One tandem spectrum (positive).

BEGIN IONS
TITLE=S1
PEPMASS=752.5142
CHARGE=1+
752.515 999 precursor
737.491 67
736.489 107
735.489 186 C38H71O13+ (loss of NH3)
405.226 49 C23H33O6+
277.216 158 C18H29O2+
271.166 67
265.165 52 C12H25O6+
247.171 68
235.132 55 C14H19O3+
233.187 97
191.107 60 C12H15O2+
184.073 61 C9H12O4+•
177.112 261 C8H17O4+
175.108 49
133.085 562 C6H13O3+
131.070 174 C6H11O3+
89.060 311 C4H9O2+
87.043 69
73.064 51
71.084 85
57.069 80 C4H9+
END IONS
Ion formula probably C38H74NO13+. (p = 0.78). Observed at 3.1 min.

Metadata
Source: Tunicata
Acquired on: 6545 Q-TOF LC/MS
Preparation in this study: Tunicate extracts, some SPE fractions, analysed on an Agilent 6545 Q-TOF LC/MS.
Material: tunicate
Method: Agilent 6545 Q-TOF LC/MS
Dataset: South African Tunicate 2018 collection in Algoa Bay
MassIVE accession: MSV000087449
